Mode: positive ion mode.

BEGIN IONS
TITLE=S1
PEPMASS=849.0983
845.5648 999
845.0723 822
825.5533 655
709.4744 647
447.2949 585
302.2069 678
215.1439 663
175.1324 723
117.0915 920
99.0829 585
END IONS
No annotation. tR 8.4 min.

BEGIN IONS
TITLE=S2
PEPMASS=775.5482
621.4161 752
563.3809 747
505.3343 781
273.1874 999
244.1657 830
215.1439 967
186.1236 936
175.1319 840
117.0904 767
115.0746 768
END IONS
No confident match or formula. tR 8.4 min.

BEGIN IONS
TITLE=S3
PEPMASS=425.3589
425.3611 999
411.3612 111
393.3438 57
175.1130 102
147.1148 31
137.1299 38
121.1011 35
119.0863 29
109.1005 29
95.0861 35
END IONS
Best ion formula, uncertain: C24H50NaO4+. This ion alone may not settle the call. tR 8.4 min.

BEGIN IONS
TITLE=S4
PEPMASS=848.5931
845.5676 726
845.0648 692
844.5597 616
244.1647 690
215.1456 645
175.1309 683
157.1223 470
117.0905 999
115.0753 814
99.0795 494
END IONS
Fragments with one fitting formula: 157.1223 C9H17O2+, 117.0905 C6H13O2+, 115.0753 C6H11O2+. tR 8.4 min.

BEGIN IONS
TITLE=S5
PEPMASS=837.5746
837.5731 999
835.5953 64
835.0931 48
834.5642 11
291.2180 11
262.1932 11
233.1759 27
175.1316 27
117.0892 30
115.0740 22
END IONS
Unassigned. tR 8.4 min.

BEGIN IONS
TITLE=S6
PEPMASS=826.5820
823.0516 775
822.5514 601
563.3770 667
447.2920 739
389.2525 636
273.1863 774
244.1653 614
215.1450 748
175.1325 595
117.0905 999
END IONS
Fragments with one fitting formula: 117.0905 C6H13O2+. tR 8.4 min.

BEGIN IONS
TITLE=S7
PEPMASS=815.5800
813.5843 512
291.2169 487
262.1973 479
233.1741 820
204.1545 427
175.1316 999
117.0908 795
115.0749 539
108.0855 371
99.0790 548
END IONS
Fragments with one fitting formula: 117.0908 C6H13O2+, 115.0749 C6H11O2+. tR 8.4 min.

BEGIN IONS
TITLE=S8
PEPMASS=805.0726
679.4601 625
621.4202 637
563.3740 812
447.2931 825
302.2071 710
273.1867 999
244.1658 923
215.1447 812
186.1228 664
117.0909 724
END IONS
Fragments with one fitting formula: 117.0909 C6H13O2+. tR 8.4 min.

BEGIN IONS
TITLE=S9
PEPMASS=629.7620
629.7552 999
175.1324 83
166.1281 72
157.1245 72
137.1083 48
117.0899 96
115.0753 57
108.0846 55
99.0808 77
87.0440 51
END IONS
Fragments with one fitting formula: 115.0753 C6H11O2+, 99.0808 C6H11O+, 87.0440 C4H7O2+. tR 8.4 min.

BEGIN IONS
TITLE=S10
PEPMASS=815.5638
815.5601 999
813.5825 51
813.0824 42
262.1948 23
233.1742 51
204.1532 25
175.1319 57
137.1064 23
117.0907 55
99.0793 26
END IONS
Fragments with one fitting formula: 137.1064 C8H13N2+, 117.0907 C6H13O2+. tR 8.5 min.

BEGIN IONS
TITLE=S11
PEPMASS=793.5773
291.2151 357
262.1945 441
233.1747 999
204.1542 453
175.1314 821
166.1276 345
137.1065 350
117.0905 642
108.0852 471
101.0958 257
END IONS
Fragments with one fitting formula: 137.1065 C8H13N2+, 117.0905 C6H13O2+, 101.0958 C6H13O+. tR 8.5 min.

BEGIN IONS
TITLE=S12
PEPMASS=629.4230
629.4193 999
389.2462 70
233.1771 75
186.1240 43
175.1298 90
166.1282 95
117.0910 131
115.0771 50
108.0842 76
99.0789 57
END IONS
Fragments with one fitting formula: 117.0910 C6H13O2+. tR 8.5 min.

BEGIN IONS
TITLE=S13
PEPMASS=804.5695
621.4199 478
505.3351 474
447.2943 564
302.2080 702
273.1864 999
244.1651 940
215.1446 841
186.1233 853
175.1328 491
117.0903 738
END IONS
No confident match or formula. tR 8.5 min.

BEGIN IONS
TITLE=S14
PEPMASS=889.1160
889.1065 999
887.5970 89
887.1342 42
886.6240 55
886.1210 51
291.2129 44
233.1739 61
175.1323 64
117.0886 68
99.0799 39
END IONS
Fragments with one fitting formula: 99.0799 C6H11O+. tR 8.5 min.

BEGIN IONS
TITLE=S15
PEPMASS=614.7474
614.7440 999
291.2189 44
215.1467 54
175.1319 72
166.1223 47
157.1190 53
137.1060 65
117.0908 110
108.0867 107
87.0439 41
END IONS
Fragments with one fitting formula: 166.1223 C10H16NO+, 117.0908 C6H13O2+, 87.0439 C4H7O2+. tR 8.5 min.

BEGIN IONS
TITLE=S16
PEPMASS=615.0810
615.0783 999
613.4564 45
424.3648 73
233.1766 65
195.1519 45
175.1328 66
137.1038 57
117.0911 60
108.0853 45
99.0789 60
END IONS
Fragments with one fitting formula: 117.0911 C6H13O2+. tR 8.5 min.

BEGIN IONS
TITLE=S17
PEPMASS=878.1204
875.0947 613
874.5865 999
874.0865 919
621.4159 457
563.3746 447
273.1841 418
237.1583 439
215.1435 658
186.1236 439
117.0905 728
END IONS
Fragments with one fitting formula: 117.0905 C6H13O2+. tR 8.5 min.

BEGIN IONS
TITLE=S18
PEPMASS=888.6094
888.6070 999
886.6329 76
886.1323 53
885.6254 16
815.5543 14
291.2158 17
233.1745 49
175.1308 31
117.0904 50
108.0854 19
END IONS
No annotation. tR 8.5 min.

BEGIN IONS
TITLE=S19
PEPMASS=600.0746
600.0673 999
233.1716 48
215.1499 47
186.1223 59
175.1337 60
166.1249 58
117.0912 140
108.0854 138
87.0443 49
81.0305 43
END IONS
Fragments with one fitting formula: 117.0912 C6H13O2+, 87.0443 C4H7O2+. tR 8.5 min.

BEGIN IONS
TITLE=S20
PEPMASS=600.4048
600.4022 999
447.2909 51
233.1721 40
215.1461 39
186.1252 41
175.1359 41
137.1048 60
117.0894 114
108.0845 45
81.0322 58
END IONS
Unassigned. tR 8.5 min.

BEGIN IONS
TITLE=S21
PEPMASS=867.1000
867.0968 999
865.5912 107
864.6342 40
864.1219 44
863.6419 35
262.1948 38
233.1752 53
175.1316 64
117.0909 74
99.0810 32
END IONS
Fragments with one fitting formula: 117.0909 C6H13O2+. tR 8.5 min.

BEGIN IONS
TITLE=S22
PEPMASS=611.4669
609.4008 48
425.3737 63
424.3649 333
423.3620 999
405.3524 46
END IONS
C39H63O5+; most likely C39H62O5 as [M+H]+. No structure assigned. Class: Prenol lipids. A better scan would help confirm this. Estimated probability 0.81. tR 8.5 min.
Fragment ions: 423.3620: C30H47O+ (C9H16O4 lost)

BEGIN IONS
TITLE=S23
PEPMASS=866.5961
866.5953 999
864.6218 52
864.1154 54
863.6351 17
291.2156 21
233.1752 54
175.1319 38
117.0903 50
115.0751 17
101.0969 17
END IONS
Fragments with one fitting formula: 115.0751 C6H11O2+. tR 8.6 min.

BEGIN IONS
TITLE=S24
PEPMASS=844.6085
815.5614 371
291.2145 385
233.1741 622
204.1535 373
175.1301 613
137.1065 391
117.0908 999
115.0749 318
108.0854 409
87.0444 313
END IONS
Fragments with one fitting formula: 137.1065 C8H13N2+, 117.0908 C6H13O2+, 115.0749 C6H11O2+, 87.0444 C4H7O2+. tR 8.6 min.

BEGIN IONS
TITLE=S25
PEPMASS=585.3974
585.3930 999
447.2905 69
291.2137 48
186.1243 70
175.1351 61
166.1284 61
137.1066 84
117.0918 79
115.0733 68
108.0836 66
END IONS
Fragments with one fitting formula: 137.1066 C8H13N2+. tR 8.6 min.

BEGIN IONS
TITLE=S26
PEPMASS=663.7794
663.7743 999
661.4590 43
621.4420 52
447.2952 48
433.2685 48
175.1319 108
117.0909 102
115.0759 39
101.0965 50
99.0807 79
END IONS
Fragments with one fitting formula: 117.0909 C6H13O2+, 101.0965 C6H13O+, 99.0807 C6H11O+. tR 8.6 min.

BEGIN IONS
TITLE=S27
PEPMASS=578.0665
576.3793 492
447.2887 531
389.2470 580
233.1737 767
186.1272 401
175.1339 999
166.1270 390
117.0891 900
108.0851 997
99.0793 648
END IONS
No annotation. tR 8.6 min.

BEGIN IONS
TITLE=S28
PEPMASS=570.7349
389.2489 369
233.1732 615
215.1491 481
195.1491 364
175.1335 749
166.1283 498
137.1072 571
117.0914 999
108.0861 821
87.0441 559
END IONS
Fragments with one fitting formula: 137.1072 C8H13N2+, 117.0914 C6H13O2+, 87.0441 C4H7O2+. tR 8.6 min.

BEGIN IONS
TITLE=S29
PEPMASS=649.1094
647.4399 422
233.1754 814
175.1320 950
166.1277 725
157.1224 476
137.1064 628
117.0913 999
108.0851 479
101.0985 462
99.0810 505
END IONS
Fragments with one fitting formula: 157.1224 C9H17O2+, 137.1064 C8H13N2+, 117.0913 C6H13O2+. tR 8.6 min.

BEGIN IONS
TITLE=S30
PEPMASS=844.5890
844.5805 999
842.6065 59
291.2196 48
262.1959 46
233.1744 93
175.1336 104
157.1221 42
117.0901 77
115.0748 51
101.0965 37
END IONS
Fragments with one fitting formula: 157.1221 C9H17O2+, 115.0748 C6H11O2+, 101.0965 C6H13O+. tR 8.6 min.

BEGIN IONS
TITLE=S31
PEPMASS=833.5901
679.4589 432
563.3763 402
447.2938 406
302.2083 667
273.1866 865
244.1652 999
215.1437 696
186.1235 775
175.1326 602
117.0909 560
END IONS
Fragments with one fitting formula: 117.0909 C6H13O2+. tR 8.6 min.

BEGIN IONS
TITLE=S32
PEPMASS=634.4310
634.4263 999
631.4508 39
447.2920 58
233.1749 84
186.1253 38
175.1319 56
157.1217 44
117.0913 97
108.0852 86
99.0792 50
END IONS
Fragments with one fitting formula: 157.1217 C9H17O2+, 117.0913 C6H13O2+. tR 8.6 min.

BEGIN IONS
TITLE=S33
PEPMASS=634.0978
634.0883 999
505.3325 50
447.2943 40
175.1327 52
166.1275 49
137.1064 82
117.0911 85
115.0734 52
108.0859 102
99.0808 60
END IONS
Fragments with one fitting formula: 137.1064 C8H13N2+, 117.0911 C6H13O2+, 99.0808 C6H11O+. tR 8.6 min.

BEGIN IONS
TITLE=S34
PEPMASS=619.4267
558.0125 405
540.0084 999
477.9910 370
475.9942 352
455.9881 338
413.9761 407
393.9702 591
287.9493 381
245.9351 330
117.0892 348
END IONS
Unassigned. tR 8.6 min.
